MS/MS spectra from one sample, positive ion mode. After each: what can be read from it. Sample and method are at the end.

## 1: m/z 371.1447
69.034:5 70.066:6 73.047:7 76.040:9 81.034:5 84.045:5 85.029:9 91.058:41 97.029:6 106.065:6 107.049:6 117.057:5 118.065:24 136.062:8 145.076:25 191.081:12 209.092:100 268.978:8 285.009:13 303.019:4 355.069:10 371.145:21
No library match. No formula scored well. Precursor loses C6H10O5 to 209.092, C6H12O6 to 191.081. Low-mass fragments fit 145.076 C9H9N2+, 136.062 C5H6N5+, 118.065 C8H8N+, 107.049 C7H7O+, 106.065 C7H8N+, 97.029 C5H5O2+, 85.029 C4H5O2+, 81.034 C5H5O+. CE 27.5.

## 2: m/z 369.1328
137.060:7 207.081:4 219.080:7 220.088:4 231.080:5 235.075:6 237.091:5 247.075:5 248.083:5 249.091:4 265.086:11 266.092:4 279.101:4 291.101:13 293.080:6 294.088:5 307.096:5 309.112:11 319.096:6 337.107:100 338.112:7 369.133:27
Composition C21H21O6+; not identified further. CE 27.5.

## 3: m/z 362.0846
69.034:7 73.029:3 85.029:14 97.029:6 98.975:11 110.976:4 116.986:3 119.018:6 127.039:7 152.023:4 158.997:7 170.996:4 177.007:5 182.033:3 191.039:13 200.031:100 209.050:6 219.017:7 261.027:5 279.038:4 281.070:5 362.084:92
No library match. No formula scored well. Low-mass fragments fit 127.039 C6H7O3+, 97.029 C5H5O2+. CE 27.5.

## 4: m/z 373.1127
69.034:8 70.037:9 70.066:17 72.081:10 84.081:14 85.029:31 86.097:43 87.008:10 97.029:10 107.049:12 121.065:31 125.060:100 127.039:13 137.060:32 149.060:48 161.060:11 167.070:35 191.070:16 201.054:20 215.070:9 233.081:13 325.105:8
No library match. No formula scored well. Low-mass fragments fit 127.039 C6H7O3+, 125.060 C7H9O2+, 121.065 C8H9O+, 107.049 C7H7O+, 97.029 C5H5O2+, 87.008 C3H3O3+, 86.097 C5H12N+, 85.029 C4H5O2+, 84.081 C5H10N+. Possible markers: 86.097 (leucine or isoleucine immonium). CE 27.5.

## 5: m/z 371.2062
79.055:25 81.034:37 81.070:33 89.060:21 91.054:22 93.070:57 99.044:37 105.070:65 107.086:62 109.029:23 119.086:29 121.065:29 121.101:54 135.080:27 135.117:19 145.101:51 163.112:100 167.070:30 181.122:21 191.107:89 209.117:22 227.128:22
Tentative composition C19H31O7+. Confidence 0.78. CE 27.5.
Assigned peaks: 79.055 C6H7+; 81.034 C5H5O+; 81.070 C6H9+; 89.060 C4H9O2+; 91.054 C7H7+; 93.070 C7H9+; 99.044 C5H7O2+; 105.070 C8H9+; 107.086 C8H11+; 109.029 C6H5O2+; 119.086 C9H11+; 121.065 C8H9O+; 121.101 C9H13+; 135.080 C9H11O+; 135.117 C10H15+; 145.101 C11H13+; 163.112 C11H15O+; 167.070 C9H11O3+; 181.122 C11H17O2+; 191.107 C12H15O2+; 209.117 C12H17O3+; 227.128 C12H19O4+

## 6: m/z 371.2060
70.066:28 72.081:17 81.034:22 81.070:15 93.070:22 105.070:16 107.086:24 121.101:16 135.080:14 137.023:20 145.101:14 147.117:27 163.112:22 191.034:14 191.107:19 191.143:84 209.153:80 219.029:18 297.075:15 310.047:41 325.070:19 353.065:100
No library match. No formula scored well. Precursor loses C6H10O5 to 209.153, C6H12O6 to 191.143. Low-mass fragments fit 163.112 C11H15O+, 147.117 C11H15+, 145.101 C11H13+, 137.023 C7H5O3+, 135.080 C9H11O+, 121.101 C9H13+, 107.086 C8H11+, 105.070 C8H9+, 93.070 C7H9+, 81.070 C6H9+, 81.034 C5H5O+. CE 27.5.

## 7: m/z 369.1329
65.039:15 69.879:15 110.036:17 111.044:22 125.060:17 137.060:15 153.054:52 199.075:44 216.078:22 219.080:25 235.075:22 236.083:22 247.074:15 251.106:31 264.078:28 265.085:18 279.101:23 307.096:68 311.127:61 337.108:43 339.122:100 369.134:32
Composition C21H21O6+; not identified further. Confidence 0.99. CE 27.5.
Assigned peaks: 65.039 C5H5+; 110.036 C6H6O2+•; 111.044 C6H7O2+; 125.060 C7H9O2+; 137.060 C8H9O2+; 153.054 C8H9O3+; 199.075 C13H11O2+; 216.078 C13H12O3+•; 219.080 C16H11O+; 251.106 C17H15O2+; 264.078 C17H12O3+•; 337.108 C20H17O5+; 369.134 C21H21O6+ precursor

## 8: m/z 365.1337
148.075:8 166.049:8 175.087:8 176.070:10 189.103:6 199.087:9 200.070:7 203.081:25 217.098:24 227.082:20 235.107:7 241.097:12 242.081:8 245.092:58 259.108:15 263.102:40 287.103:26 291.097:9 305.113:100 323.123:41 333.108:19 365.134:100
Ion C17H21N2O7+, likely [M+H]+ of C17H20N2O7; structure open. Confidence 0.87. CE 27.5.
Assigned peaks: 148.075 C9H10NO+; 166.049 C8H8NO3+; 175.087 C10H11N2O+; 176.070 C10H10NO2+; 189.103 C11H13N2O+; 199.087 C12H11N2O+; 200.070 C12H10NO2+; 203.081 C11H11N2O2+; 217.098 C12H13N2O2+; 227.082 C13H11N2O2+; 241.097 C14H13N2O2+; 245.092 C13H13N2O3+; 259.108 C14H15N2O3+; 263.102 C13H15N2O4+; 287.103 C15H15N2O4+; 305.113 C15H17N2O5+; 333.108 C16H17N2O6+; 365.134 C17H21N2O7+ precursor

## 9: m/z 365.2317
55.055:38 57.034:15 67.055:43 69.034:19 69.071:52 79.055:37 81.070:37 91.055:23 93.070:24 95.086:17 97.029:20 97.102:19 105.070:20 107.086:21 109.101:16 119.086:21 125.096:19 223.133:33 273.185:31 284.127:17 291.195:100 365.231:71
Composition C21H33O5+; not identified further. Confidence 0.99. CE 27.5.
Assigned peaks: 55.055 C4H7+; 57.034 C3H5O+; 67.055 C5H7+; 69.034 C4H5O+; 69.071 C5H9+; 79.055 C6H7+; 81.070 C6H9+; 91.055 C7H7+; 93.070 C7H9+; 95.086 C7H11+; 97.029 C5H5O2+; 97.102 C7H13+; 105.070 C8H9+; 107.086 C8H11+; 109.101 C8H13+; 119.086 C9H11+; 125.096 C8H13O+; 223.133 C13H19O3+; 273.185 C18H25O2+; 365.231 C21H33O5+ precursor

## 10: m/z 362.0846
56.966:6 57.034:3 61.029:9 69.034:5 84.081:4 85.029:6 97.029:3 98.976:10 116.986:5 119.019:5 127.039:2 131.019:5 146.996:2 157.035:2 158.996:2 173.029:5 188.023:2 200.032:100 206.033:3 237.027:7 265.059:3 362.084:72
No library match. No formula scored well. Precursor loses C6H10O5 to 200.032. Low-mass fragments fit 85.029 C4H5O2+. CE 27.5.

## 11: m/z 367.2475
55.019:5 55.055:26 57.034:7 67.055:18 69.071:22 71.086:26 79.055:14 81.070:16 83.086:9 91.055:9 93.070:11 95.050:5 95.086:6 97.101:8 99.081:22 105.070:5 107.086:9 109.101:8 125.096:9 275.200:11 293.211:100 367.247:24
Composition C21H35O5+; not identified further. Confidence 0.96. CE 27.5.
Assigned peaks: 55.019 C3H3O+; 55.055 C4H7+; 57.034 C3H5O+; 67.055 C5H7+; 69.071 C5H9+; 71.086 C5H11+; 79.055 C6H7+; 81.070 C6H9+; 83.086 C6H11+; 91.055 C7H7+; 93.070 C7H9+; 95.050 C6H7O+; 95.086 C7H11+; 97.101 C7H13+; 99.081 C6H11O+; 105.070 C8H9+; 107.086 C8H11+; 109.101 C8H13+; 125.096 C8H13O+; 367.247 C21H35O5+ precursor

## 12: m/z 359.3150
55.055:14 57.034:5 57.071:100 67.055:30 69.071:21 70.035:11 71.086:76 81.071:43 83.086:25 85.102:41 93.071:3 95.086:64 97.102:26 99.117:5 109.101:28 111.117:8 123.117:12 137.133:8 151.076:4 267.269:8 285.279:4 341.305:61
Probably MG 18:0, C21H42O4, as [M+H]+. Confidence 0.75. CE 27.5.
Assigned peaks: 55.055 C4H7+; 57.034 C3H5O+; 57.071 C4H9+; 67.055 C5H7+; 69.071 C5H9+; 71.086 C5H11+; 81.071 C6H9+; 83.086 C6H11+; 85.102 C6H13+; 95.086 C7H11+; 97.102 C7H13+; 99.117 C7H15+; 109.101 C8H13+; 111.117 C8H15+; 123.117 C9H15+; 137.133 C10H17+; 267.269 C18H35O+; 285.279 C18H37O2+; 341.305 C21H41O3+

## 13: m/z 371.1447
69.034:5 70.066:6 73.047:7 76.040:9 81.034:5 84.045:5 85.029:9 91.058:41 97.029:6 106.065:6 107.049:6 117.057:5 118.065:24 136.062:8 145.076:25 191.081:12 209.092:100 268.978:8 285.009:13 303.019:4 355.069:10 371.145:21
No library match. No formula scored well. Precursor loses C6H10O5 to 209.092, C6H12O6 to 191.081. Low-mass fragments fit 145.076 C9H9N2+, 136.062 C5H6N5+, 118.065 C8H8N+, 107.049 C7H7O+, 106.065 C7H8N+, 97.029 C5H5O2+, 85.029 C4H5O2+, 81.034 C5H5O+. CE 27.5.

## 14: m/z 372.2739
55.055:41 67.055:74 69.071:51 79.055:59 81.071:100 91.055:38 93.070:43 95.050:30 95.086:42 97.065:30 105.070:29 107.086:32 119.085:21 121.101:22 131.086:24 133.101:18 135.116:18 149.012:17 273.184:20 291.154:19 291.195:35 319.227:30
Ion C20H38NO5+, likely [M+NH4]+ of C20H34O5; structure open. Confidence 0.84. CE 27.5.
Assigned peaks: 55.055 C4H7+; 67.055 C5H7+; 69.071 C5H9+; 79.055 C6H7+; 81.071 C6H9+; 91.055 C7H7+; 93.070 C7H9+; 95.050 C6H7O+; 95.086 C7H11+; 97.065 C6H9O+; 105.070 C8H9+; 107.086 C8H11+; 119.085 C9H11+; 121.101 C9H13+; 131.086 C10H11+; 133.101 C10H13+; 135.116 C10H15+; 291.195 C18H27O3+; 319.227 C20H31O3+

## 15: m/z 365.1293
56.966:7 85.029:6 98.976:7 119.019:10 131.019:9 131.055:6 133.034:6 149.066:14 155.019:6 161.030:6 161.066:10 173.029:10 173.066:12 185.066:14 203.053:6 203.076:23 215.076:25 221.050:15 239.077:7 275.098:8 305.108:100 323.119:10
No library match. No formula scored well. Precursor loses C6H10O5 to 203.076, C6H12O6 to 185.066. Low-mass fragments fit 85.029 C4H5O2+. CE 27.5.

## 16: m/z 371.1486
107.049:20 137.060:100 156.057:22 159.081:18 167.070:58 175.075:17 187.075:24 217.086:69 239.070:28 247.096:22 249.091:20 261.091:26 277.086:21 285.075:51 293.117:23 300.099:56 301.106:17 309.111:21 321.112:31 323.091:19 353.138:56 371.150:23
Tentatively Medioresil, COc1cc(C2OCC3C(c4cc(OC)c(O)c(OC)c4)OCC23)ccc1O (C21H24O7, [M+H-H2O]+). Confidence 0.53. CE 27.5.
Chance of each structure for C21H24O7 [M+H-H2O]+: Medioresil, COc1cc(C2OCC3C(c4cc(OC)c(O)c(OC)c4)OCC23)ccc1O: 0.53; other: 0.47
Assigned peaks: 107.049 C7H7O+; 137.060 C8H9O2+; 156.057 C11H8O+•; 159.081 C11H11O+; 167.070 C9H11O3+; 175.075 C11H11O2+; 187.075 C12H11O2+; 217.086 C13H13O3+; 239.070 C15H11O3+; 247.096 C14H15O4+; 249.091 C17H13O2+; 261.091 C18H13O2+; 277.086 C18H13O3+; 321.112 C20H17O4+; 323.091 C19H15O5+; 371.150 C21H23O6+ precursor

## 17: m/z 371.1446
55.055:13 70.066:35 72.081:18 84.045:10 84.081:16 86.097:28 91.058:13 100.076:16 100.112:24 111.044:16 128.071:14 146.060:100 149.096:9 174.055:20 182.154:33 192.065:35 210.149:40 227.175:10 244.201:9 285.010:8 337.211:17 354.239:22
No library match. No formula scored well. Low-mass fragments fit 149.096 C10H13O+, 146.060 C9H8NO+, 128.071 C6H10NO2+, 111.044 C6H7O2+, 100.112 C6H14N+, 100.076 C5H10NO+, 86.097 C5H12N+, 84.081 C5H10N+, 84.045 C4H6NO+. Possible markers: 86.097 (leucine or isoleucine immonium), 84.081 (lysine or pipecolate immonium). CE 27.5.

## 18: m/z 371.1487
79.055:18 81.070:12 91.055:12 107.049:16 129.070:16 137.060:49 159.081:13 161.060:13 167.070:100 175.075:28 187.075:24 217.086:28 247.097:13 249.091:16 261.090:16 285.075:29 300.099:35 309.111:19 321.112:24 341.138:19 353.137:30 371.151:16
Tentatively Medioresil, COc1cc(C2OCC3C(c4cc(OC)c(O)c(OC)c4)OCC23)ccc1O (C21H24O7, [M+H-H2O]+). Confidence 0.51. CE 27.5.
Chance of each structure for C21H24O7 [M+H-H2O]+: Medioresil, COc1cc(C2OCC3C(c4cc(OC)c(O)c(OC)c4)OCC23)ccc1O: 0.51; other: 0.49
Assigned peaks: 79.055 C6H7+; 81.070 C6H9+; 91.055 C7H7+; 107.049 C7H7O+; 129.070 C10H9+; 137.060 C8H9O2+; 159.081 C11H11O+; 161.060 C10H9O2+; 167.070 C9H11O3+; 175.075 C11H11O2+; 187.075 C12H11O2+; 217.086 C13H13O3+; 247.097 C14H15O4+; 249.091 C17H13O2+; 285.075 C16H13O5+; 300.099 C17H16O5+•; 341.138 C20H21O5+; 371.151 C21H23O6+ precursor

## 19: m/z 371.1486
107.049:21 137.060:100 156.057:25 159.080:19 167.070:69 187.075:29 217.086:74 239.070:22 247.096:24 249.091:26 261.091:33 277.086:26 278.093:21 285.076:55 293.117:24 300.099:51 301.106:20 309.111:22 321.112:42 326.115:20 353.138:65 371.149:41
Tentatively Medioresil, COc1cc(C2OCC3C(c4cc(OC)c(O)c(OC)c4)OCC23)ccc1O (C21H24O7, [M+H-H2O]+). Confidence 0.53. CE 27.5.
Chance of each structure for C21H24O7 [M+H-H2O]+: Medioresil, COc1cc(C2OCC3C(c4cc(OC)c(O)c(OC)c4)OCC23)ccc1O: 0.53; other: 0.47
Assigned peaks: 107.049 C7H7O+; 137.060 C8H9O2+; 156.057 C11H8O+•; 159.080 C11H11O+; 167.070 C9H11O3+; 187.075 C12H11O2+; 217.086 C13H13O3+; 239.070 C15H11O3+; 247.096 C14H15O4+; 249.091 C17H13O2+; 261.091 C18H13O2+; 277.086 C18H13O3+; 285.076 C16H13O5+; 300.099 C17H16O5+•; 326.115 C19H18O5+•; 353.138 C21H21O5+; 371.149 C21H23O6+ precursor

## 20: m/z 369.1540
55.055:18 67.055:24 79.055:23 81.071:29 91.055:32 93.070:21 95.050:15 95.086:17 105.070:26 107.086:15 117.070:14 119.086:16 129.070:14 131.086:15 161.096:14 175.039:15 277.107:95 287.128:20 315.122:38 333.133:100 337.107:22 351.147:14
Ion C18H25O8+, likely [M+H]+ of C18H24O8; structure open. Confidence 0.81. CE 27.5.
Assigned peaks: 55.055 C4H7+; 67.055 C5H7+; 79.055 C6H7+; 81.071 C6H9+; 91.055 C7H7+; 93.070 C7H9+; 95.050 C6H7O+; 95.086 C7H11+; 105.070 C8H9+; 107.086 C8H11+; 117.070 C9H9+; 119.086 C9H11+; 129.070 C10H9+; 131.086 C10H11+; 161.096 C11H13O+; 175.039 C10H7O3+; 277.107 C15H17O5+; 287.128 C17H19O4+; 333.133 C18H21O6+

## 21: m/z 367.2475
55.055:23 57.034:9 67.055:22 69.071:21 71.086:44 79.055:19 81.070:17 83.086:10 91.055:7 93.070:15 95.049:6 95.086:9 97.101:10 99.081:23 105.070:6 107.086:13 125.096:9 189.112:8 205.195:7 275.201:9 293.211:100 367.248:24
Composition C21H35O5+; not identified further. Confidence 0.96. CE 27.5.
Assigned peaks: 55.055 C4H7+; 57.034 C3H5O+; 67.055 C5H7+; 69.071 C5H9+; 71.086 C5H11+; 79.055 C6H7+; 81.070 C6H9+; 83.086 C6H11+; 91.055 C7H7+; 93.070 C7H9+; 95.049 C6H7O+; 95.086 C7H11+; 97.101 C7H13+; 99.081 C6H11O+; 105.070 C8H9+; 107.086 C8H11+; 125.096 C8H13O+; 189.112 C9H17O4+; 205.195 C15H25+; 275.201 C18H27O2+; 367.248 C21H35O5+ precursor

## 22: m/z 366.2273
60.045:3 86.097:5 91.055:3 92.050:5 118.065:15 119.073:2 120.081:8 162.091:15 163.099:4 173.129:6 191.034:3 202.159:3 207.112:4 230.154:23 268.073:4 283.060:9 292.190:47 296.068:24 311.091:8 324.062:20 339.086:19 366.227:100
Ion C20H32NO5+, likely [M+H]+ of C20H31NO5; structure open. Confidence 0.84. CE 27.5.
Assigned peaks: 60.045 C2H6NO+; 86.097 C5H12N+; 91.055 C7H7+; 92.050 C6H6N+; 118.065 C8H8N+; 120.081 C8H10N+; 162.091 C10H12NO+; 191.034 C10H7O4+; 202.159 C14H20N+; 230.154 C15H20NO+; 292.190 C17H26NO3+; 366.227 C20H32NO5+ precursor

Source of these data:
Source given for the study: Passiflora edulis
Mass spectrometer: Q Exactive
Dataset: Reference metabolome of Passiflora edulis, several tissues, redundant spectra removed
